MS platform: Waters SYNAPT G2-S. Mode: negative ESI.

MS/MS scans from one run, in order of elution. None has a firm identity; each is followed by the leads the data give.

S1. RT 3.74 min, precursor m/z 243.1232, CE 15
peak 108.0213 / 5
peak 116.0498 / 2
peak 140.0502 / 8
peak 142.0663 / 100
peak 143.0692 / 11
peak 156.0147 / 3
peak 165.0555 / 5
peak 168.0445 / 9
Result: Ion formula C12H19O5-; adduct and structure open. A better scan would help confirm this. Much of the strong signal is not assigned to this ion.

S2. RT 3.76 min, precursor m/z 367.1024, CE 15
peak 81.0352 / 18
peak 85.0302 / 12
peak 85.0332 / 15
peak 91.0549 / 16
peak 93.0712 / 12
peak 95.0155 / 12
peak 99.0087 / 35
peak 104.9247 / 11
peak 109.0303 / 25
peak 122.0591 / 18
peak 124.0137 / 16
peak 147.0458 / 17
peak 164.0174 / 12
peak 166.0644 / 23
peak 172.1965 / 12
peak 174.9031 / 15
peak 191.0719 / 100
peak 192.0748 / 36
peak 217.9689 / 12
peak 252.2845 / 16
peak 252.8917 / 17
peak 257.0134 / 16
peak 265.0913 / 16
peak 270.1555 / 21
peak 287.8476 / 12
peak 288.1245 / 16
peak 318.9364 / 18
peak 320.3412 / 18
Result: Tentative composition C17H19O9-.

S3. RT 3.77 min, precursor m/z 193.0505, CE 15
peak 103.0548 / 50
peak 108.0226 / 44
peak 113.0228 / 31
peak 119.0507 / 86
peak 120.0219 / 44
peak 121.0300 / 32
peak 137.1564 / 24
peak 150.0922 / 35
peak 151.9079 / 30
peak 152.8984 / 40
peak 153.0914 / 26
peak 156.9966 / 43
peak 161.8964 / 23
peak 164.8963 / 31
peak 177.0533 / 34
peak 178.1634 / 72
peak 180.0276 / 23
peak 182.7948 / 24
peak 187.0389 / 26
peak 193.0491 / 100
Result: Tentative composition C10H9O4-.

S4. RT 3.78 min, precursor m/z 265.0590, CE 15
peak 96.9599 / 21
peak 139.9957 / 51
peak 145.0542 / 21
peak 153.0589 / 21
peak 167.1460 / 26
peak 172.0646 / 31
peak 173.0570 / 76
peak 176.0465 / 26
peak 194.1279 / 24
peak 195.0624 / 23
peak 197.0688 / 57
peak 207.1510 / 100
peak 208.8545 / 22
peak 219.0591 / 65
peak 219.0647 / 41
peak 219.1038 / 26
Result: Ion formula C13H10N2NaO3-; adduct and structure open. This ion alone may not settle the call. Much of the strong signal is not assigned to this ion.

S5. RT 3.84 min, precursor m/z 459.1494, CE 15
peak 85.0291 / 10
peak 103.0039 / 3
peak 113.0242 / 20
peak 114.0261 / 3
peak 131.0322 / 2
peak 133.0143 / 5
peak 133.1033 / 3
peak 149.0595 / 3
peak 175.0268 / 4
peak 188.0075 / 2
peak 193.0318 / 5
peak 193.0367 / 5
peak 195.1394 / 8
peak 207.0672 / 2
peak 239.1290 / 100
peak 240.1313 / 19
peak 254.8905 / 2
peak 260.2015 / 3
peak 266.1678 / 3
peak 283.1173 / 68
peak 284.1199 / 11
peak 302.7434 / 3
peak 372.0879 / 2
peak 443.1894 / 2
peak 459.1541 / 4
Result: Tentative composition C20H27O12-. A better scan would help confirm this. Estimated probability 0.77.
Peaks:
  459.1541 C20H27O12- precursor
  283.1173 C14H19O6-
  239.1290 C13H19O4-
  195.1394 C12H19O2-
  193.0367 C6H9O7-
  133.0143 C4H5O5-
  113.0242 C5H5O3-
  85.0291 C4H5O2-

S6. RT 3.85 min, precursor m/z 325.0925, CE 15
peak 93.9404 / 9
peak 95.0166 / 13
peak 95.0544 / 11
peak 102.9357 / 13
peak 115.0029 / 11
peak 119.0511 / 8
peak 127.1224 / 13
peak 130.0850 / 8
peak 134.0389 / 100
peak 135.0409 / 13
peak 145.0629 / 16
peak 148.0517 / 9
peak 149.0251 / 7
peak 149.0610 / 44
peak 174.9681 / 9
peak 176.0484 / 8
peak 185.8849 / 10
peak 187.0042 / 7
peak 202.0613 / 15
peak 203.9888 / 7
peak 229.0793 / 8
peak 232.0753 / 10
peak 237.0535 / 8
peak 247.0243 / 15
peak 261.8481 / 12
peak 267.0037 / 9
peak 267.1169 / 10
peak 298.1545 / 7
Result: Tentative composition C15H17O8-. Estimated probability 0.62.
Peaks:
  247.0243 C12H7O6- loss of C3H10O2
  149.0610 C9H9O2-
  149.0251 C8H5O3-
  119.0511 C8H7O-
  115.0029 C4H3O4-

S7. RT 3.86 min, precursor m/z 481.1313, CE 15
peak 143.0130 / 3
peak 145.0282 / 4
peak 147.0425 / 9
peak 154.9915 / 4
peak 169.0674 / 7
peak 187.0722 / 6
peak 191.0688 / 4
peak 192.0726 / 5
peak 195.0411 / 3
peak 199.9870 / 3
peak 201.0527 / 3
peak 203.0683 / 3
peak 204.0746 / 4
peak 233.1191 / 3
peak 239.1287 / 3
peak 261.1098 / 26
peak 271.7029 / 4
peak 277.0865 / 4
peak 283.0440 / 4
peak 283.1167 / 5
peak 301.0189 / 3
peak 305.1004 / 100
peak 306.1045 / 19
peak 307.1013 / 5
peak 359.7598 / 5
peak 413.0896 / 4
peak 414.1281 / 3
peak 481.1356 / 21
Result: Tentative composition C20H26NaO12-. This ion alone may not settle the call. Estimated probability 0.77.
Peaks:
  481.1356 C20H26NaO12- precursor
  305.1004 C14H18NaO6-
  261.1098 C13H18NaO4-
  169.0674 C12H9O-
  147.0425 C7H8NaO2-

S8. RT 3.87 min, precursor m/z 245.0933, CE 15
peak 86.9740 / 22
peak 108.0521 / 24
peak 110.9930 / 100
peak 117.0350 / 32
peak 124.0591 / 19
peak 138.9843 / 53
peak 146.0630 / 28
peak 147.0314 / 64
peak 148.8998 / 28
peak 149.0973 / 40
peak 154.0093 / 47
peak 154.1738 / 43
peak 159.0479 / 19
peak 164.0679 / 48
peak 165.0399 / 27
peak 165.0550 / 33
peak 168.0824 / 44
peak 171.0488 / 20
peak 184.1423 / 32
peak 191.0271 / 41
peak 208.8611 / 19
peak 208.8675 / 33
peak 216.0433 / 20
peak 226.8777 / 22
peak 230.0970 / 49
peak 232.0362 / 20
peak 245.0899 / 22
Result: Tentative composition C13H13N2O3-. A better scan would help confirm this. Much of the strong signal is not assigned to this ion.
